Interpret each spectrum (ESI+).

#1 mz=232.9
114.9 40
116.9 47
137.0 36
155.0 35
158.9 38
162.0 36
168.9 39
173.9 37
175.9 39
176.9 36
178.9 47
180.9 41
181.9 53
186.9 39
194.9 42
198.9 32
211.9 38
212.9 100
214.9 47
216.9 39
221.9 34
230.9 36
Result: Likely inorganic or metal-containing ion. (p = 0.65). Eluted at 303 s.

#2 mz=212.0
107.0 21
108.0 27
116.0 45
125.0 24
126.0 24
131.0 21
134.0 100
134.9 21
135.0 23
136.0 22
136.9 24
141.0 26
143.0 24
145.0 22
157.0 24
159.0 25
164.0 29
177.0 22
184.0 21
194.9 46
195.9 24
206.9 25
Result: Likely inorganic or metal-containing ion. (p = 0.65). Eluted at 306 s.

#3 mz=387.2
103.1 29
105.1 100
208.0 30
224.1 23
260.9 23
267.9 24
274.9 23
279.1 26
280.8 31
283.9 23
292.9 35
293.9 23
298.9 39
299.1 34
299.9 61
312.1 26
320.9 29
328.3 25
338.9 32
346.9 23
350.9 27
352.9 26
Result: Tentative composition C22H27O6+. Eluted at 311 s.

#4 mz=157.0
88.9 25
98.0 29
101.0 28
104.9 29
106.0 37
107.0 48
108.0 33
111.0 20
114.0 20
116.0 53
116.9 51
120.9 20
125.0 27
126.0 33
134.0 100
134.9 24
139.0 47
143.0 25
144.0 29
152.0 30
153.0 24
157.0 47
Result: Likely inorganic or metal-containing ion. (p = 0.65). Eluted at 320 s.

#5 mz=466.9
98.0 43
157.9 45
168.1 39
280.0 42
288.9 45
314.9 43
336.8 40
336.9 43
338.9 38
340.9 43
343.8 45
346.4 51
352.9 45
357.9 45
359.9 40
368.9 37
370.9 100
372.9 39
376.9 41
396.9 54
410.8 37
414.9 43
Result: Likely inorganic or metal-containing ion. (p = 0.65). Eluted at 324 s.

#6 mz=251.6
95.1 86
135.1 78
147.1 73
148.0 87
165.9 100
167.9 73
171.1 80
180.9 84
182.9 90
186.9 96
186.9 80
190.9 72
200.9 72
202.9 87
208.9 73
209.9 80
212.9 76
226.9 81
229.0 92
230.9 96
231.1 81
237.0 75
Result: Likely inorganic or metal-containing ion. (p = 0.65). Eluted at 333 s.

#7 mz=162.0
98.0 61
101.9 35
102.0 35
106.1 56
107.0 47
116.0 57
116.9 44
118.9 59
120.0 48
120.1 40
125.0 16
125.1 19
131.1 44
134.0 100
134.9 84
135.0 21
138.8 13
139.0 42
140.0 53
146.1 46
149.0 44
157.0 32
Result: Likely inorganic or metal-containing ion. (p = 0.65). Eluted at 341 s.

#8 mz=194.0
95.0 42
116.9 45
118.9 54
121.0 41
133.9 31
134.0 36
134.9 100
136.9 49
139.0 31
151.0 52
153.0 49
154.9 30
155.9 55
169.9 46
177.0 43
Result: Likely inorganic or metal-containing ion. (p = 0.65). Eluted at 345 s.

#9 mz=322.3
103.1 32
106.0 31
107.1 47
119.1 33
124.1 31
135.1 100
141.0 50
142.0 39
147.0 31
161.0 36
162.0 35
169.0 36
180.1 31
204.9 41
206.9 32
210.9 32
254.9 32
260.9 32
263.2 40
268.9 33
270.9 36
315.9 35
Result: Tentative composition C20H36NO2+. Eluted at 352 s.

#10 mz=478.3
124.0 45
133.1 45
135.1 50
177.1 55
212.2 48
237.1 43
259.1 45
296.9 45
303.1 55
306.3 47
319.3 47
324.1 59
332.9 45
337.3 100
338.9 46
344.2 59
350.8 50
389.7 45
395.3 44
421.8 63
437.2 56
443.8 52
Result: Tentative composition C23H45NO7P+. This scan alone may not settle the call. Eluted at 361 s.

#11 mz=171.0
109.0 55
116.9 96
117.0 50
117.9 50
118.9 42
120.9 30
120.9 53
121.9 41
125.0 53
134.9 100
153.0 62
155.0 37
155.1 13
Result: Likely inorganic or metal-containing ion. (p = 0.65). Eluted at 362 s.

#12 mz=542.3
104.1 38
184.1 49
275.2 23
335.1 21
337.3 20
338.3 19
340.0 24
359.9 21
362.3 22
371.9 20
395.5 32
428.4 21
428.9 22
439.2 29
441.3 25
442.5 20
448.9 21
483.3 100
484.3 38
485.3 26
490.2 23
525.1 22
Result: Composition C26H50NNaO7P+; not identified further. This ion alone may not settle the call. Eluted at 365 s.

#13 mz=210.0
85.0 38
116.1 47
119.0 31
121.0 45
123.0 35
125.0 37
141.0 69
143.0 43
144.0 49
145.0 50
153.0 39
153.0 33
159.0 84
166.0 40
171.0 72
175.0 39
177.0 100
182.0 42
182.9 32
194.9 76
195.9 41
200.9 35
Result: Likely inorganic or metal-containing ion. (p = 0.65). Eluted at 365 s.

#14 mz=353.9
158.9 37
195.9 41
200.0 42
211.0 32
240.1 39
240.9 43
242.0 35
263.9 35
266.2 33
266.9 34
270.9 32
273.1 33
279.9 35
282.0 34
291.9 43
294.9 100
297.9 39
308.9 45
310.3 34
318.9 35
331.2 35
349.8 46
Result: Likely inorganic or metal-containing ion. (p = 0.65). Eluted at 369 s.

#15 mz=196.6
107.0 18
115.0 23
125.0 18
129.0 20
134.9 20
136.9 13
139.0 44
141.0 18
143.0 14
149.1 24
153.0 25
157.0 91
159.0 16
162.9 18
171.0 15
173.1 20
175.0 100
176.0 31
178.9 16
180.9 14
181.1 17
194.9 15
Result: Likely inorganic or metal-containing ion. (p = 0.65). Eluted at 392 s.

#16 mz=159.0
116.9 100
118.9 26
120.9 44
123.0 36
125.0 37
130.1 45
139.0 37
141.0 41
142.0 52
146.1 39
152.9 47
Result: Likely inorganic or metal-containing ion. (p = 0.65). Eluted at 397 s.

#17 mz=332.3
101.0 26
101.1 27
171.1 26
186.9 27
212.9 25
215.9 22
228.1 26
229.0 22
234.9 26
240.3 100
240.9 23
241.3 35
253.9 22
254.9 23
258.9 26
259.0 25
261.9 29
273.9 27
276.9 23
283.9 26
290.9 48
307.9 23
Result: Tentative composition C23H42N+. This scan alone may not settle the call. Eluted at 400 s.

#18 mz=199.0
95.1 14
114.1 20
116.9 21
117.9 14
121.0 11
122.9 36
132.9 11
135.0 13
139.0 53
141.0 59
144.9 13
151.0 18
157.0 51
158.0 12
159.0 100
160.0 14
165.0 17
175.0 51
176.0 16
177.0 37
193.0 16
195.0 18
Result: Likely inorganic or metal-containing ion. (p = 0.80). Eluted at 404 s.

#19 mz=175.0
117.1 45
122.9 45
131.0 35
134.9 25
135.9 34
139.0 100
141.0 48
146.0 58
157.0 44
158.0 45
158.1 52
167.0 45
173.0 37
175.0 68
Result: Likely inorganic or metal-containing ion. (p = 0.65). Eluted at 411 s.

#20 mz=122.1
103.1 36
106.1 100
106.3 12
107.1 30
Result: Tentative composition C8H12N+. This scan alone may not settle the call. Eluted at 418 s.

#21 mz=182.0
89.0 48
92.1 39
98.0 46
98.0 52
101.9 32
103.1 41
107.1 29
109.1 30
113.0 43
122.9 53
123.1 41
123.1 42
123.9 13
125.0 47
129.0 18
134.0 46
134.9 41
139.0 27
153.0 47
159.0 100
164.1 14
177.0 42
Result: Likely inorganic or metal-containing ion. (p = 0.65). Eluted at 421 s.

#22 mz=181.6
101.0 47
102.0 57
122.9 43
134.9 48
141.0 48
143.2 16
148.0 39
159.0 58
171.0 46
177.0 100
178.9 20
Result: Likely inorganic or metal-containing ion. (p = 0.65). Eluted at 451 s.

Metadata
Organism or sample type: Homo sapiens
Acquired on: maXis
Study design: Longitudinal sputum samples from a single cystic fibrosis patient over about four years, covering four pulmonary exacerbation events. The study asks whether lipids and other metabolites track exacerbation, treatment and stable states in this individual.
Material: sputum
Extract: ethyl acetate then methanol
Method: maXis qTOF, positive mode
Clinical group: cystic fibrosis
Title: 4y longitudinal
